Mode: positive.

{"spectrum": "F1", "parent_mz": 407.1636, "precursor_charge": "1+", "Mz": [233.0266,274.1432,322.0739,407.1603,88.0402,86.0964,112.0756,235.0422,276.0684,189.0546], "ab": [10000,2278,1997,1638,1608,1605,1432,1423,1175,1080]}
Ion C20H27N2O5S+, likely [M+H]+ of C20H26N2O5S; structure open. Class: Carboxylic acids and derivatives. This scan alone may not settle the call. Eluted at 3.5 min.
Peak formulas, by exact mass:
  407.1603 precursor
  322.0739 C15H16NO5S+
  276.0684 C14H14NO3S+
  274.1432 C16H20NO3+
  235.0422 C12H11O3S+
  233.0266 C12H9O3S+
  189.0546 C11H9O3+
  112.0756 C6H10NO+
  88.0402 C3H6NO2+
  86.0964 C5H12N+

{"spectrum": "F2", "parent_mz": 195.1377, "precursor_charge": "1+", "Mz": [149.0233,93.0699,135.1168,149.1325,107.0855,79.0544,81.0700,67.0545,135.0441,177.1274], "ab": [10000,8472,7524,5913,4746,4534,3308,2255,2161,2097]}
Composition C12H19O2+; not identified further. Eluted at 3.3 min.
Structure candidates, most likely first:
  Dihydrojasmonic Acid, CCCCCC1C(=O)CCC1CC(=O)O as [M+H-H2O]+: 17%
  Cnidilide, CCCCC1OC(=O)C2C=CCCC12 as [M+H]+: 4%
  something else: 79%
Peak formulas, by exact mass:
  177.1274 C12H17O+
  149.1325 C11H17+
  135.1168 C10H15+
  107.0855 C8H11+
  93.0699 C7H9+
  81.0700 C6H9+
  79.0544 C6H7+
  67.0545 C5H7+

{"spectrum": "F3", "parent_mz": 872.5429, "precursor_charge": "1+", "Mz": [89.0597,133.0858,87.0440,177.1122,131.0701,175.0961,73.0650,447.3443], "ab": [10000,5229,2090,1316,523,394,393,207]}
[M+NH4]+ of C38H78O20, probably OCCOCCOCCOCCOCCOCCOCCOCCOCCOCCOCCOCCOCCOCCOCCOCCOCCOCCOCCO. Class: Organooxygen compounds. Eluted at 3.4 min.
Structure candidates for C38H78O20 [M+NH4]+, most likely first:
  OCCOCCOCCOCCOCCOCCOCCOCCOCCOCCOCCOCCOCCOCCOCCOCCOCCOCCOCCO: 73%
  something else: 27%
Peak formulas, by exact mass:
  177.1122 C8H17O4+ from *CCOCCOCCOCCO
  133.0858 C6H13O3+ from *CCOCCOCCO
  131.0701 C6H11O3+
  89.0597 C4H9O2+ from *CCOCCO
  87.0440 C4H7O2+

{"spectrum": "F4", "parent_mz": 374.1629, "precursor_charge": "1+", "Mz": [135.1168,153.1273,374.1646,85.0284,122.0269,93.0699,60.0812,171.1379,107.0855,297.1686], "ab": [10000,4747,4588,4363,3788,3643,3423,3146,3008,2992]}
Composition C17H28NO6S+; not identified further. Class: Carboxylic acids and derivatives. This scan alone may not settle the call. Eluted at 3.4 min.
Peak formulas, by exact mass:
  374.1646 precursor
  297.1686 C16H25O5+
  171.1379 C10H19O2+
  153.1273 C10H17O+
  135.1168 C10H15+
  122.0269 C3H8NO2S+
  107.0855 C8H11+
  93.0699 C7H9+
  85.0284 C4H5O2+
  60.0812 C3H10N+

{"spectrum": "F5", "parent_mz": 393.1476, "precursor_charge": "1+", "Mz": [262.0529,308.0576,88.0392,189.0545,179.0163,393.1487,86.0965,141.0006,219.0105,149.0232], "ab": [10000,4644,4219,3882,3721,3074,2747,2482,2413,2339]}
Ion C19H25N2O5S+, likely [M+H]+ of C19H24N2O5S; structure open. Eluted at 3.5 min.
Peak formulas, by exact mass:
  393.1487 precursor
  308.0576 C14H14NO5S+
  262.0529 C13H12NO3S+
  219.0105 C11H7O3S+
  189.0545 C11H9O3+
  179.0163 C9H7O2S+
  149.0232 C8H5O3+
  141.0006 C6H5O2S+
  88.0392 C3H6NO2+
  86.0965 C5H12N+

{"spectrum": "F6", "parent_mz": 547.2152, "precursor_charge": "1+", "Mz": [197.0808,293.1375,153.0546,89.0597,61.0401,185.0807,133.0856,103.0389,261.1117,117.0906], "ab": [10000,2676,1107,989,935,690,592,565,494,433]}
Small ions: 153.0546 C8H9O3+, 103.0389 C4H7O3+, 89.0597 C4H9O2+. Eluted at 3.3 min.

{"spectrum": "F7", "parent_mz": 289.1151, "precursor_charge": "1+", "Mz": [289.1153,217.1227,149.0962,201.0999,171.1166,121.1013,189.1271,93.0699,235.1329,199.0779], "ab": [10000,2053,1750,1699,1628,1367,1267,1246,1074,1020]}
Ion C13H18N2NaO4+, likely [M+Na]+ of C13H18N2O4; structure open. This scan alone may not settle the call. Eluted at 3.0 min.
Peak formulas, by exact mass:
  289.1153 precursor
  201.0999 C10H14N2NaO+
  149.0962 C10H13O+
  121.1013 C9H13+
  93.0699 C7H9+

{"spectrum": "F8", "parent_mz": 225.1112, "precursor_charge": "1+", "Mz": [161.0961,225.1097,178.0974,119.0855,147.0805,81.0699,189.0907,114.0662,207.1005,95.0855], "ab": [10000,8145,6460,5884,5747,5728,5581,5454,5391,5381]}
Neutral losses: H2O to 207.1005, 2 H2O to 189.0907, CH2O2 + H2O to 161.0961. Small ions: 119.0855 C9H11+, 114.0662 C4H8N3O+, 95.0855 C7H11+, 81.0699 C6H9+. Eluted at 3.0 min.

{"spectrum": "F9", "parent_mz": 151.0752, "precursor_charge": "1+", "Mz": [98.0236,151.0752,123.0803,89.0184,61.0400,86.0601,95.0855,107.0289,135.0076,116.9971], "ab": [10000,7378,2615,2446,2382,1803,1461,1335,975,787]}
Composition C9H11O2+; not identified further. This scan alone may not settle the call. Some main peaks are unassigned, so the spectrum may be mixed. Eluted at 3.5 min.

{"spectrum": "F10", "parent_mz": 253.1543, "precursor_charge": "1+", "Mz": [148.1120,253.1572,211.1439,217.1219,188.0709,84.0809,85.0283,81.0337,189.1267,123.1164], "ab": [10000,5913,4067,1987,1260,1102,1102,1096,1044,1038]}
Neutral losses: C2H2O to 211.1439. Small ions: 148.1120 C10H14N+, 123.1164 C9H15+, 85.0283 C4H5O2+, 84.0809 C5H10N+, 81.0337 C5H5O+. Formula candidates: C13H21N2O3+ (score 0.31, explains 81%). Eluted at 3.5 min.

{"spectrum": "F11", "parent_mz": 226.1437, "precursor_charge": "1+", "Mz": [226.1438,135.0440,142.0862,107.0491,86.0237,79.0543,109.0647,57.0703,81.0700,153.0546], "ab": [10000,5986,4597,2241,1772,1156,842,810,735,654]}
Composition C12H20NO3+; not identified further. Eluted at 3.4 min.
Peak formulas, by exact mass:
  226.1438 precursor
  153.0546 C8H9O3+
  142.0862 C7H12NO2+
  109.0647 C7H9O+
  107.0491 C7H7O+
  86.0237 C3H4NO2+
  81.0700 C6H9+
  79.0543 C6H7+
  57.0703 C4H9+

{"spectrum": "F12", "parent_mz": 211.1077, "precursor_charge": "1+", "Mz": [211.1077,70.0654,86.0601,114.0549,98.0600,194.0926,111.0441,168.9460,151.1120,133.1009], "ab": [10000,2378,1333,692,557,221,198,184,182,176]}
Tentatively Cyclic-Pro-hyp, O=C1C2CC(O)CN2C(=O)C2CCCN12 or a related isomer (C10H14N2O3, [M+H]+). Class: Carboxylic acids and derivatives. Eluted at 3.3 min.
Structure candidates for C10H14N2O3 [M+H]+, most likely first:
  Cyclic-Pro-hyp, O=C1C2CC(O)CN2C(=O)C2CCCN12: 59%
  something else: 41%
Peak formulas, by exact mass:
  211.1077 precursor
  114.0549 C5H8NO2+
  111.0441 C6H7O2+
  98.0600 C5H8NO+
  86.0601 C4H8NO+
  70.0654 C4H8N+

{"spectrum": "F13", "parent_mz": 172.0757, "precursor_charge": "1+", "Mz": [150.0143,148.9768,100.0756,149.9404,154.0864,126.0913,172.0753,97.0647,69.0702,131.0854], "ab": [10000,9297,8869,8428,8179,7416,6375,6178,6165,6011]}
Best ion formula, uncertain: C11H10NO+. This scan alone may not settle the call. Some main peaks are unassigned, so the spectrum may be mixed. Eluted at 3.0 min.

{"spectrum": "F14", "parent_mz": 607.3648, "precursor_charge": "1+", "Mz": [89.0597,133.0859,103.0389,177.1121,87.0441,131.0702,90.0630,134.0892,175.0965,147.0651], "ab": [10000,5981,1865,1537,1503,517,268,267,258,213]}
Ion C25H55N2O14+, likely [M+NH4]+ of C25H51NO14; structure open. Eluted at 3.0 min.
Structure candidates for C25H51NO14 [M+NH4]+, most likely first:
  NC(=O)OCCOCCOCCOCCOCCOCCOCCOCCOCCOCCOCCOCCO (in silico): 16%
  something else: 84%
Peak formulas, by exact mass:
  177.1121 C8H17O4+
  133.0859 C6H13O3+
  131.0702 C6H11O3+
  103.0389 C4H7O3+
  89.0597 C4H9O2+
  87.0441 C4H7O2+

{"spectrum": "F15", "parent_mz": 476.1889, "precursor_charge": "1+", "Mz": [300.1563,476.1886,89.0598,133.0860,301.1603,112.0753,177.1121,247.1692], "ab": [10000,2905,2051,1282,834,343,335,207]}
Ion C22H31NNaO9+, likely [M+Na]+ of C22H31NO9; structure open. This ion alone may not settle the call. Eluted at 3.6 min.
Peak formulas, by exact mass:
  476.1886 precursor
  300.1563 C16H23NNaO3+
  133.0860 C6H13O3+
  89.0598 C4H9O2+

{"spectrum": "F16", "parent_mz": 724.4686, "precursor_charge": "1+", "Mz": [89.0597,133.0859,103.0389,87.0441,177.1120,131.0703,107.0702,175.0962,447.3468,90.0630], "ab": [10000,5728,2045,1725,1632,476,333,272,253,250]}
Best ion formula, uncertain: C32H70NO16+. Eluted at 3.2 min.
Structure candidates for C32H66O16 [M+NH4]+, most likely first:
  OCCOCCOCCOCCOCCOCCOCCOCCCCOCCOCCOCCOCCOCCOCCOCCO (in silico): 11%
  CCOCCOCCOCCOCCOCCOCCOCCOCCOCCOCCOCCOCCOCCOCCOCCO: 4%
  something else: 85%
Peak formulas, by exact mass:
  177.1120 C8H17O4+
  133.0859 C6H13O3+
  131.0703 C6H11O3+
  103.0389 C4H7O3+
  89.0597 C4H9O2+
  87.0441 C4H7O2+

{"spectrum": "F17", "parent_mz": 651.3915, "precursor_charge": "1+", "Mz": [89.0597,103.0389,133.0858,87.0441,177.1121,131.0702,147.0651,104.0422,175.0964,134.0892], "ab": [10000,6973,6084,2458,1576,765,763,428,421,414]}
Small ions: 133.0858 C6H13O3+, 131.0702 C6H11O3+, 103.0389 C4H7O3+, 89.0597 C4H9O2+, 87.0441 C4H7O2+. Possible markers: 133.0858 (polyethylene glycol unit), 89.0597 (polyethylene glycol unit). Eluted at 3.1 min.

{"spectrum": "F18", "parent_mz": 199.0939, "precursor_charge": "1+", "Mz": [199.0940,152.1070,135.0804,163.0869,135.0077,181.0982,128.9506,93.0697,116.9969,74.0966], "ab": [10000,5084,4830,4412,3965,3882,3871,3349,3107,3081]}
No confident match or formula. Eluted at 3.0 min.

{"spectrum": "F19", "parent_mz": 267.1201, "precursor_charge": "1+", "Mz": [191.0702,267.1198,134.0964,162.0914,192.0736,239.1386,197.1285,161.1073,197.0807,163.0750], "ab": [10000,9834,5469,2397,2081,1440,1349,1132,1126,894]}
Best ion formula, uncertain: C12H20NaO5+. This ion alone may not settle the call. Eluted at 3.0 min.

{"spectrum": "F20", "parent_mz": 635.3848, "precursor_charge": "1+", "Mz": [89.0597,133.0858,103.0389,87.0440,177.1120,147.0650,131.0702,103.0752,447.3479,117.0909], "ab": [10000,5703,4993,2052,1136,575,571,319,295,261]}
[M+H]+ of C28H58O15, probably HO-PEG14-OH, OCCOCCOCCOCCOCCOCCOCCOCCOCCOCCOCCOCCOCCOCCO. Class: Organooxygen compounds. Eluted at 3.1 min.
Structure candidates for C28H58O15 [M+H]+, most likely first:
  HO-PEG14-OH, OCCOCCOCCOCCOCCOCCOCCOCCOCCOCCOCCOCCOCCOCCO: 81%
  something else: 19%
Peak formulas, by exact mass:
  177.1120 C8H17O4+ from *CCOCCOCCOCCO
  147.0650 C6H11O4+
  133.0858 C6H13O3+ from *CCOCCOCCO
  131.0702 C6H11O3+
  103.0389 C4H7O3+
  89.0597 C4H9O2+ from *CCOCCO
  87.0440 C4H7O2+

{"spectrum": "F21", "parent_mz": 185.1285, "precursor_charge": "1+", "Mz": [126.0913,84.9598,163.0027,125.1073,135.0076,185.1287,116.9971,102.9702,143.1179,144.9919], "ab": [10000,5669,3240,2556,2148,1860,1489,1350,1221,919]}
Ion C9H17N2O2+, likely [M+H]+ of C9H16N2O2; structure open. Eluted at 3.0 min.

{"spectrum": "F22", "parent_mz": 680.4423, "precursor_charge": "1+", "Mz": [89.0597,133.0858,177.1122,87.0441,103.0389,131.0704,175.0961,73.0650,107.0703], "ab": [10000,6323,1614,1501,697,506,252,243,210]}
Ion C30H66NO15+, likely [M+NH4]+ of C30H62O15; structure open. Class: Organooxygen compounds. Eluted at 3.1 min.
Structure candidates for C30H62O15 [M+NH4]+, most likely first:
  CCOCCOCCOCCOCCOCCOCCOCCOCCOCCOCCOCCOCCOCCOCCO: 43%
  OCCOCCOCCOCCOCCOCCOCCCCOCCOCCOCCOCCOCCOCCOCCO: 17%
  something else: 40%
Peak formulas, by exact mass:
  177.1122 C8H17O4+
  133.0858 C6H13O3+
  131.0704 C6H11O3+
  103.0389 C4H7O3+
  89.0597 C4H9O2+
  87.0441 C4H7O2+

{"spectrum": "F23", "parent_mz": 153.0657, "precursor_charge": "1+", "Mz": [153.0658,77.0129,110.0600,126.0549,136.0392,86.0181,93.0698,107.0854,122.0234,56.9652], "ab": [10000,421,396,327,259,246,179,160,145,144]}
[M+H]+ of C7H8N2O2, probably N1-Methyl-2-pyridone-5-carboxamide, Cn1cc(C(N)=O)ccc1=O. Eluted at 3.4 min.
Structure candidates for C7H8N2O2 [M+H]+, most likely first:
  N1-Methyl-2-pyridone-5-carboxamide, Cn1cc(C(N)=O)ccc1=O: 84%
  something else: 16%
Peak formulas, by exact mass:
  153.0658 precursor
  136.0392 C7H6NO2+
  126.0549 C6H8NO2+
  122.0234 C6H4NO2+
  110.0600 C6H8NO+
  77.0129 C4HN2+

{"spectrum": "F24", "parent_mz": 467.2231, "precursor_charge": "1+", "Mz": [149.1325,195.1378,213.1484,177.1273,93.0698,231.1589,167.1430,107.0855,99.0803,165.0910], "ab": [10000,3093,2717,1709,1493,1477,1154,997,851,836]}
Best ion formula, uncertain: C19H35N2O11+. Eluted at 3.3 min.
Peak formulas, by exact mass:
  231.1589 C12H23O4+
  213.1484 C12H21O3+
  195.1378 C12H19O2+
  177.1273 C12H17O+
  167.1430 C11H19O+
  165.0910 C10H13O2+
  149.1325 C11H17+
  107.0855 C8H11+
  99.0803 C6H11O+
  93.0698 C7H9+

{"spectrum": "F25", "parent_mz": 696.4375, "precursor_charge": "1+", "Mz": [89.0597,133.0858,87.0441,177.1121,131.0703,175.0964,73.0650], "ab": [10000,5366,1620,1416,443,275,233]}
[M+NH4]+ of C30H62O16, probably HO-PEG15-OH, OCCOCCOCCOCCOCCOCCOCCOCCOCCOCCOCCOCCOCCOCCOCCO. Class: Organooxygen compounds. Eluted at 3.2 min.
Structure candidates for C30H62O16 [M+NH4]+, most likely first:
  HO-PEG15-OH, OCCOCCOCCOCCOCCOCCOCCOCCOCCOCCOCCOCCOCCOCCOCCO: 89%
  something else: 11%
Peak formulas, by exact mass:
  177.1121 C8H17O4+ from *CCOCCOCCOCCO
  133.0858 C6H13O3+ from *CCOCCOCCO
  131.0703 C6H11O3+
  89.0597 C4H9O2+ from *CCOCCO
  87.0441 C4H7O2+

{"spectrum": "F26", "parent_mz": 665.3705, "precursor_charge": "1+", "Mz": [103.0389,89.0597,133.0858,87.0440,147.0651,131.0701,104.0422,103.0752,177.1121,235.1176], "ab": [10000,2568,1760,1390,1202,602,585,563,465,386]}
Small ions: 133.0858 C6H13O3+, 103.0389 C4H7O3+, 89.0597 C4H9O2+, 87.0440 C4H7O2+. Possible markers: 133.0858 (polyethylene glycol unit), 89.0597 (polyethylene glycol unit). Formula candidates: C32H57O14+ (score 0.14, explains 95%). Eluted at 3.1 min.

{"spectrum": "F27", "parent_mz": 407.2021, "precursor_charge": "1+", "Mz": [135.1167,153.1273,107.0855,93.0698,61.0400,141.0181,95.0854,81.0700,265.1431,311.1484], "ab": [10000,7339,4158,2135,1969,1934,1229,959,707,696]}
Best ion formula, uncertain: C16H28N6NaO5+. The call may need more than this one scan. Eluted at 3.2 min.
Peak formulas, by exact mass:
  153.1273 C10H17O+
  135.1167 C10H15+
  107.0855 C8H11+
  95.0854 C7H11+
  93.0698 C7H9+
  81.0700 C6H9+

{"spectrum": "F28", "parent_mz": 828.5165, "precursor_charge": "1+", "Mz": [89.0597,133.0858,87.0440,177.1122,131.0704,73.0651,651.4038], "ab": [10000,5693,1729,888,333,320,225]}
[M+NH4]+ of C36H74O19; best candidate, uncertain: OCCOCCOCCOCCOCCOCCOCCOCCOCCOCCOCCOCCOCCOCCOCCOCCOCCOCCO. Class: Organooxygen compounds. Eluted at 3.4 min.
Structure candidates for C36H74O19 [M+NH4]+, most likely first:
  OCCOCCOCCOCCOCCOCCOCCOCCOCCOCCOCCOCCOCCOCCOCCOCCOCCOCCO: 70%
  something else: 30%
Peak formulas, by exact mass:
  177.1122 C8H17O4+
  133.0858 C6H13O3+
  89.0597 C4H9O2+
  87.0440 C4H7O2+

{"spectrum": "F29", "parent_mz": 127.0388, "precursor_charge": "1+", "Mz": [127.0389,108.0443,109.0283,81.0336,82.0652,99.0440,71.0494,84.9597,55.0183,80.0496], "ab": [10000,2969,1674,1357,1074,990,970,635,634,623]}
Neutral losses: H2O to 109.0283, CO to 99.0440, CH2O2 to 81.0336. Small ions: 109.0283 C6H5O2+, 99.0440 C5H7O2+, 81.0336 C5H5O+, 71.0494 C4H7O+, 55.0183 C3H3O+. Eluted at 3.1 min.

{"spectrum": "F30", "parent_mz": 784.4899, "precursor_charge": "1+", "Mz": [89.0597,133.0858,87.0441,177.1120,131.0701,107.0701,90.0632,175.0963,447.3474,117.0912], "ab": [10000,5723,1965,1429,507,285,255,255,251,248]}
[M+NH4]+ of C34H70O18, probably HO-PEG17-OH, OCCOCCOCCOCCOCCOCCOCCOCCOCCOCCOCCOCCOCCOCCOCCOCCOCCO. Class: Organooxygen compounds. Eluted at 3.3 min.
Structure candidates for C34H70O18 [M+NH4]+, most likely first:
  HO-PEG17-OH, OCCOCCOCCOCCOCCOCCOCCOCCOCCOCCOCCOCCOCCOCCOCCOCCOCCO: 87%
  something else: 13%
Peak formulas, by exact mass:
  177.1120 C8H17O4+ from *CCOCCOCCOCCO
  133.0858 C6H13O3+ from *CCOCCOCCO
  131.0701 C6H11O3+
  89.0597 C4H9O2+ from *CCOCCO
  87.0441 C4H7O2+

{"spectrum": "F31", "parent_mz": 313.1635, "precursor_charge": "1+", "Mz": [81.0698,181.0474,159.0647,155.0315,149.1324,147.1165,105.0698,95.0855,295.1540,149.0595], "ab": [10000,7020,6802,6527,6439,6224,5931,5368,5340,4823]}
Neutral losses: H2O to 295.1540. Small ions: 149.1324 C11H17+, 147.1165 C11H15+, 105.0698 C8H9+, 95.0855 C7H11+, 81.0698 C6H9+. Eluted at 3.5 min.

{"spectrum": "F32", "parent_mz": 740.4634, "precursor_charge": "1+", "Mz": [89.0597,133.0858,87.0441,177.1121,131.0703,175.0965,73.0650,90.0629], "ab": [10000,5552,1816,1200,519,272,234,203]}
[M+NH4]+ of C32H66O17, probably HO-PEG16-OH, OCCOCCOCCOCCOCCOCCOCCOCCOCCOCCOCCOCCOCCOCCOCCOCCO. Class: Organooxygen compounds. Eluted at 3.3 min.
Structure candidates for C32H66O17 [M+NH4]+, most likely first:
  HO-PEG16-OH, OCCOCCOCCOCCOCCOCCOCCOCCOCCOCCOCCOCCOCCOCCOCCOCCO: 84%
  something else: 16%
Peak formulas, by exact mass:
  177.1121 C8H17O4+ from *CCOCCOCCOCCO
  133.0858 C6H13O3+ from *CCOCCOCCO
  131.0703 C6H11O3+
  89.0597 C4H9O2+ from *CCOCCO
  87.0441 C4H7O2+

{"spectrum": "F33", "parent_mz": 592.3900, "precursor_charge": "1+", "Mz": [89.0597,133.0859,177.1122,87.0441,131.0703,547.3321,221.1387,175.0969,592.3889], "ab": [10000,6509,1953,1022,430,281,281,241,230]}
Ion C26H58NO13+, likely [M+NH4]+ of C26H54O13; structure open. Class: Organooxygen compounds. Eluted at 3.0 min.
Structure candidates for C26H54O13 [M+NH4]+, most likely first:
  CCOCCOCCOCCOCCOCCOCCOCCOCCOCCOCCOCCOCCO: 43%
  OCCOCCOCCOCCOCCOCCCCOCCOCCOCCOCCOCCOCCO: 5%
  something else: 52%
Peak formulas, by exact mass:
  592.3889 precursor
  177.1122 C8H17O4+
  133.0859 C6H13O3+
  131.0703 C6H11O3+
  89.0597 C4H9O2+
  87.0441 C4H7O2+

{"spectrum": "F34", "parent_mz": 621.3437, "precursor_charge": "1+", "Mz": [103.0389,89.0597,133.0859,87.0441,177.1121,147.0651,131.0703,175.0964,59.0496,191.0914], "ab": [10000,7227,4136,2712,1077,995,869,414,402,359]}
Small ions: 133.0859 C6H13O3+, 131.0703 C6H11O3+, 103.0389 C4H7O3+, 89.0597 C4H9O2+, 87.0441 C4H7O2+. Possible markers: 133.0859 (polyethylene glycol unit), 89.0597 (polyethylene glycol unit). Formula candidates: C37H49O8+ (score 0.15, explains 97%). Eluted at 3.0 min.

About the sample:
Sample origin: Homo sapiens
Mass spectrometer: Q Exactive
Study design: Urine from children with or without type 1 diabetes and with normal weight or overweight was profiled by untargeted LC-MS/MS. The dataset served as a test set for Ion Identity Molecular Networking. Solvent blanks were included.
Material: urine
Method: C18 RP-UHPLC, positive mode, Q Exactive
Study: IIN - Seed Urine Data
